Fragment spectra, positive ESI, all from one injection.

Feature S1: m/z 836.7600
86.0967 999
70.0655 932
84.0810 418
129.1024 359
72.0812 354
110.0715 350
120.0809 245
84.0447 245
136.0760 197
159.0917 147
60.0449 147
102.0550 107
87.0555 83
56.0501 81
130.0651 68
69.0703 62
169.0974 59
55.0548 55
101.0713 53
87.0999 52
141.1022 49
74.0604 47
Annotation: Small ions: 169.0974 C8H13N2O2+, 159.0917 C10H11N2+, 136.0760 C8H10NO+, 130.0651 C9H8N+, 129.1024 C6H13N2O+, 120.0809 C8H10N+, 110.0715 C5H8N3+, 102.0550 C4H8NO2+, 101.0713 C4H9N2O+, 87.0555 C3H7N2O+, 86.0967 C5H12N+, 84.0810 C5H10N+, 84.0447 C4H6NO+, 72.0812 C4H10N+, 70.0655 C4H8N+, 69.0703 C5H9+, 60.0449 C2H6NO+, 56.0501 C3H6N+, 55.0548 C4H7+. Possible markers: 136.0760 (tyrosine immonium), 120.0809 (phenylalanine immonium), 110.0715 (histidine immonium). tR 264 s.

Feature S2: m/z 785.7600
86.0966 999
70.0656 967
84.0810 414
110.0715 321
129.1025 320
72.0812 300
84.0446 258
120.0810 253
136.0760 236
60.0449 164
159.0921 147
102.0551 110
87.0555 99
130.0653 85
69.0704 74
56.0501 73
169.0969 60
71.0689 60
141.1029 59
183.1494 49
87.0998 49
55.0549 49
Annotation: Small ions: 159.0921 C10H11N2+, 141.1029 C7H13N2O+, 136.0760 C8H10NO+, 130.0653 C9H8N+, 129.1025 C6H13N2O+, 120.0810 C8H10N+, 110.0715 C5H8N3+, 102.0551 C4H8NO2+, 87.0555 C3H7N2O+, 86.0966 C5H12N+, 84.0810 C5H10N+, 84.0446 C4H6NO+, 72.0812 C4H10N+, 70.0656 C4H8N+, 69.0704 C5H9+, 60.0449 C2H6NO+, 56.0501 C3H6N+. Possible markers: 136.0760 (tyrosine immonium), 120.0810 (phenylalanine immonium), 110.0715 (histidine immonium). tR 266 s.

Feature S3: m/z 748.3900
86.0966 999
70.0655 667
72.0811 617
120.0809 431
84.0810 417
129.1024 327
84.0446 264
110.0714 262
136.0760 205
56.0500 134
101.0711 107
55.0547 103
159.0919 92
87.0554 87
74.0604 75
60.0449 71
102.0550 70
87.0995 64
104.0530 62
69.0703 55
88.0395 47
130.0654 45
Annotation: Small ions: 159.0919 C10H11N2+, 136.0760 C8H10NO+, 129.1024 C6H13N2O+, 120.0809 C8H10N+, 110.0714 C5H8N3+, 102.0550 C4H8NO2+, 101.0711 C4H9N2O+, 87.0554 C3H7N2O+, 86.0966 C5H12N+, 84.0810 C5H10N+, 84.0446 C4H6NO+, 74.0604 C3H8NO+, 72.0811 C4H10N+, 70.0655 C4H8N+, 69.0703 C5H9+, 60.0449 C2H6NO+, 56.0500 C3H6N+, 55.0547 C4H7+. Possible markers: 136.0760 (tyrosine immonium), 120.0809 (phenylalanine immonium), 110.0714 (histidine immonium). tR 278 s.

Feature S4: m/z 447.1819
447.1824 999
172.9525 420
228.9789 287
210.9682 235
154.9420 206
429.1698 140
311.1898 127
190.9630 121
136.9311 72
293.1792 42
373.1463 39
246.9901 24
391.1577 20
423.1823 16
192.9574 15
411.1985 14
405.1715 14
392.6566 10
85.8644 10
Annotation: Tentative formulas, best first: C22H32NaO6S+ 0.08. tR 345 s.

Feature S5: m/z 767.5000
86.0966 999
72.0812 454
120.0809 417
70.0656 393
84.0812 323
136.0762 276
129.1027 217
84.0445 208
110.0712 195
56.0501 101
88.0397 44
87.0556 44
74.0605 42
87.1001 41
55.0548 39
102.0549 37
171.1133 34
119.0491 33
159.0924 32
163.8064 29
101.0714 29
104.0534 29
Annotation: Small ions: 136.0762 C8H10NO+, 129.1027 C6H13N2O+, 120.0809 C8H10N+, 110.0712 C5H8N3+, 86.0966 C5H12N+, 84.0812 C5H10N+, 84.0445 C4H6NO+, 72.0812 C4H10N+, 70.0656 C4H8N+, 56.0501 C3H6N+. Possible markers: 136.0762 (tyrosine immonium), 120.0809 (phenylalanine immonium), 110.0712 (histidine immonium). tR 328 s.

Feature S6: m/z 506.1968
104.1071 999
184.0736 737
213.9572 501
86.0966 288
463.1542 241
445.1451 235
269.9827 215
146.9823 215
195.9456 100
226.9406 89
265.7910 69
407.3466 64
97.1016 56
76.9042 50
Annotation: Small ions: 104.1071 C5H14NO+, 97.1016 C7H13+, 86.0966 C5H12N+. Possible markers: 104.1071 (choline). tR 346 s.

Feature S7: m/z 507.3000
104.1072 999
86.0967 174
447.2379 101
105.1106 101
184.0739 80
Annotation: Small ions: 104.1072 C5H14NO+, 86.0967 C5H12N+. Possible markers: 104.1072 (choline). tR 355 s.

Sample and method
Source: Mus musculus
Instrument: Q Exactive
Preparation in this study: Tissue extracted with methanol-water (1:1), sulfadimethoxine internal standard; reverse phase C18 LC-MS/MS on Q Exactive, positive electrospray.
Material: colon
Extract: methanol-water (1:1)
Method: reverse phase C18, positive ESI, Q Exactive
Dataset: ABX 3D Mouse Plates 1-16
Tags: 3DMouse
Accession: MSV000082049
